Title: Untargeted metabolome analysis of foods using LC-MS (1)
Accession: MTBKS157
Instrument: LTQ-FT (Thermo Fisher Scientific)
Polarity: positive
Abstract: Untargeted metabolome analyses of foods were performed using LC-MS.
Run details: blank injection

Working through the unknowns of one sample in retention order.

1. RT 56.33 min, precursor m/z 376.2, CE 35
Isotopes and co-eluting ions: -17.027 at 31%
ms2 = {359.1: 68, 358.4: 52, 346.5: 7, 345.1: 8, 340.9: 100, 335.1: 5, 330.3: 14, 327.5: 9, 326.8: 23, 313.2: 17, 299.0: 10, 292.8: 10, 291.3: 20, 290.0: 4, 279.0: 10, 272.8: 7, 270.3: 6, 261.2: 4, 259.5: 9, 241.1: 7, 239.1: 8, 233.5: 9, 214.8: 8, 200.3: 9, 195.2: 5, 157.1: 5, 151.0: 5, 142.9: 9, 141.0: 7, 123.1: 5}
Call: Best ion formula, uncertain: C18H34NO7+. The call may need more than this one scan.

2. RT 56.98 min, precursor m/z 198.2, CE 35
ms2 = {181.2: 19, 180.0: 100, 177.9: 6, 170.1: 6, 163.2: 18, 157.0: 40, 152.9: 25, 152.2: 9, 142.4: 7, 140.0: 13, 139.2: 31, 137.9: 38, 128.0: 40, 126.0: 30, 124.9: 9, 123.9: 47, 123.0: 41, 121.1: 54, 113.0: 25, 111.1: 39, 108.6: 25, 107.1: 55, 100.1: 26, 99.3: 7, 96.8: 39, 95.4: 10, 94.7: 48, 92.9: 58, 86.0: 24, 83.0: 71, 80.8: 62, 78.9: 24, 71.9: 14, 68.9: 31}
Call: Best ion formula, uncertain: C12H24NO+. The call may need more than this one scan. The spectrum may be mixed.

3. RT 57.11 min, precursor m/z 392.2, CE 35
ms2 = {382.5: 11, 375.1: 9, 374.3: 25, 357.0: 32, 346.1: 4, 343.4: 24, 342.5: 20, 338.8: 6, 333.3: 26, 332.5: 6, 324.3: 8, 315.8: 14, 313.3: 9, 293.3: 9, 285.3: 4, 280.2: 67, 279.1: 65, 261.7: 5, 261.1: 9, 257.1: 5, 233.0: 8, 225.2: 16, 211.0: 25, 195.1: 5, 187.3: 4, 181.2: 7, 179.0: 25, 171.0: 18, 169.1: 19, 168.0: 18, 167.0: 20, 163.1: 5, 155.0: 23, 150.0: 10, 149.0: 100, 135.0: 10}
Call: Best ion formula, uncertain: C18H34NO8+. The call may need more than this one scan. The spectrum may be mixed.

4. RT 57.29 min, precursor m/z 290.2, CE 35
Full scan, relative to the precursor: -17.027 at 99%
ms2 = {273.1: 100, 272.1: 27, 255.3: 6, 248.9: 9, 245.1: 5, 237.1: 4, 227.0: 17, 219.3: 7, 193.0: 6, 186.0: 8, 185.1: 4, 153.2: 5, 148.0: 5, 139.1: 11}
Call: Best ion formula, uncertain: C14H28NO5+. The call may need more than this one scan.

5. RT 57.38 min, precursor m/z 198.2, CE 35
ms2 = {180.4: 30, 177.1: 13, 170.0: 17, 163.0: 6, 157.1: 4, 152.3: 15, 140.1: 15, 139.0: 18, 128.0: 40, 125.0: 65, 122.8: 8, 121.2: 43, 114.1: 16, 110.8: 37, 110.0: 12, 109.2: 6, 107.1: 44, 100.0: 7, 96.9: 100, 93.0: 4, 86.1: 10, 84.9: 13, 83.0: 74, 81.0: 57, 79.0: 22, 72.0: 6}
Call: Best ion formula, uncertain: C12H24NO+. The call may need more than this one scan.

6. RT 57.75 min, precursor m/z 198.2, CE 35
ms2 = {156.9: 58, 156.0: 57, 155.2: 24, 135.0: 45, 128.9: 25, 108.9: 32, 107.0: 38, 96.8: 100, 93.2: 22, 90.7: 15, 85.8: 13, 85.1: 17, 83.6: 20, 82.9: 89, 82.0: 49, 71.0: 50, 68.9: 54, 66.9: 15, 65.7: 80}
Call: Best ion formula, uncertain: C12H24NO+. The call may need more than this one scan.

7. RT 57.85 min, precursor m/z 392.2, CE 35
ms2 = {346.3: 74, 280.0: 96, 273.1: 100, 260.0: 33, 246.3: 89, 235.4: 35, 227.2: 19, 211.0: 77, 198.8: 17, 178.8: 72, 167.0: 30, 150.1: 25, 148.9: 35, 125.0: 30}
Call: Best ion formula, uncertain: C18H34NO8+. The call may need more than this one scan. The spectrum may be mixed.

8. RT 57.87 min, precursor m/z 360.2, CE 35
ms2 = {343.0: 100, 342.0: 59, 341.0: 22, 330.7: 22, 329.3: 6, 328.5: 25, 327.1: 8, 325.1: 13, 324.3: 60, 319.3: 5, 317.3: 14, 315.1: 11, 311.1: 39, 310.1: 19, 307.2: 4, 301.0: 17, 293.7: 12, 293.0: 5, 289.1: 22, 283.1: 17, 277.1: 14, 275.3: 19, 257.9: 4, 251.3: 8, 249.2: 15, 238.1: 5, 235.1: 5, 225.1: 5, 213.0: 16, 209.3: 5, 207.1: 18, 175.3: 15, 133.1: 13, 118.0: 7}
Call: Best ion formula, uncertain: C18H34NO6+. The call may need more than this one scan. The spectrum may be mixed.

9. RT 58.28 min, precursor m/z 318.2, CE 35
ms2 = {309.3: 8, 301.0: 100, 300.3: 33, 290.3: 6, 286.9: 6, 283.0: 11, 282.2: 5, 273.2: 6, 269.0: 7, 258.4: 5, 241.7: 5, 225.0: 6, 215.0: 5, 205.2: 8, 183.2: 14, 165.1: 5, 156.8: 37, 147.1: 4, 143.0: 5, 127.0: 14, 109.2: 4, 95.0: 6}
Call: Best ion formula, uncertain: C15H28NO6+. The call may need more than this one scan.

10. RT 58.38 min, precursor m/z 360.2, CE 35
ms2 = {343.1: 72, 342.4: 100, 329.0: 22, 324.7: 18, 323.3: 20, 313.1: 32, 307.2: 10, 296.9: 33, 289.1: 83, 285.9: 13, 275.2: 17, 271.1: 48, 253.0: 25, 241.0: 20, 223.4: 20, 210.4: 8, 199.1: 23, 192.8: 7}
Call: Best ion formula, uncertain: C18H34NO6+. The call may need more than this one scan.

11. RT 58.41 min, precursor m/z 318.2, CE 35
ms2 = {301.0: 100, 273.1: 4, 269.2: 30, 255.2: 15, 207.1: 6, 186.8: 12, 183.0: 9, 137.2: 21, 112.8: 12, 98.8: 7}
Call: Best ion formula, uncertain: C15H28NO6+. The call may need more than this one scan. The spectrum may be mixed.

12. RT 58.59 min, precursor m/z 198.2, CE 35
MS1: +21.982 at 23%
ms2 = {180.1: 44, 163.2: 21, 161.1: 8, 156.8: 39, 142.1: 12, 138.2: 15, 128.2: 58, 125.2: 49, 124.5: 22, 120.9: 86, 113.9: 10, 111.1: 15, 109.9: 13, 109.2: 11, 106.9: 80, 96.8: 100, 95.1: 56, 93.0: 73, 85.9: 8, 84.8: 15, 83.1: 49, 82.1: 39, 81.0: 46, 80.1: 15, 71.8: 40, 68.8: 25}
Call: Best ion formula, uncertain: C12H24NO+. The call may need more than this one scan.

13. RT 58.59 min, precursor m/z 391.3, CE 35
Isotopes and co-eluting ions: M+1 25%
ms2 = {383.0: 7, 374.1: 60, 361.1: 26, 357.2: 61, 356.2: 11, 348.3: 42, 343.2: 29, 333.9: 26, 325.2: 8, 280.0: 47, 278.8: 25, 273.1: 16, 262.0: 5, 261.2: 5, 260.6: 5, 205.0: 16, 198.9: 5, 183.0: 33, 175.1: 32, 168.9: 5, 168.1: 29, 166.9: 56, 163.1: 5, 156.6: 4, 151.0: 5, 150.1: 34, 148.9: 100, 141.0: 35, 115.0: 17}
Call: Best ion formula, uncertain: C24H39O4+. The call may need more than this one scan.

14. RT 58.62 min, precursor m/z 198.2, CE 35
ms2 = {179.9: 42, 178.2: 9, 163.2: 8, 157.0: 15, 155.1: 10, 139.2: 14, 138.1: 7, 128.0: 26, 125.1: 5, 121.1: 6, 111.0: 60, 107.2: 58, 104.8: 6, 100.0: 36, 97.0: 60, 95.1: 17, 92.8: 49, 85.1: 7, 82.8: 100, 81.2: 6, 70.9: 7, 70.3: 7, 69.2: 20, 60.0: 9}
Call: Best ion formula, uncertain: C12H24NO+. The call may need more than this one scan.

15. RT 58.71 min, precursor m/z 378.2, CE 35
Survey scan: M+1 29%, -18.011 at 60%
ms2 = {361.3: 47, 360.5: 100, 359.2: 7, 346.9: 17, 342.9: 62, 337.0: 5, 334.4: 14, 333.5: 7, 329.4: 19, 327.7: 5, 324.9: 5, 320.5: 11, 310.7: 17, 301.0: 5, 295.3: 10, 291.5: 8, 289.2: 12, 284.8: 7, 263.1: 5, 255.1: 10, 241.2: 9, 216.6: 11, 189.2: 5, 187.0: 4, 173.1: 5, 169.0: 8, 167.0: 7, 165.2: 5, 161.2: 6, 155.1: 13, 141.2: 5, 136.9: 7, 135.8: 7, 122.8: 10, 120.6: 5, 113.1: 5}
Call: Best ion formula, uncertain: C18H36NO7+. The call may need more than this one scan.

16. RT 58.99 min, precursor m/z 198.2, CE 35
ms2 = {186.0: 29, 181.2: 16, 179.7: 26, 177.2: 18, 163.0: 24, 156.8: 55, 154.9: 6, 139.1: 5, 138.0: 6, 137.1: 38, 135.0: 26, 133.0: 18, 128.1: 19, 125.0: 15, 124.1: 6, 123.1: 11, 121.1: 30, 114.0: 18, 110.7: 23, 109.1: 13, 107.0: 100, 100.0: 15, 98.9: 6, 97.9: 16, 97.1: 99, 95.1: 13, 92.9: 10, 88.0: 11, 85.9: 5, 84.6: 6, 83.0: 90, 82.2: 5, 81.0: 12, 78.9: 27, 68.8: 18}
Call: Best ion formula, uncertain: C12H24NO+. The call may need more than this one scan.
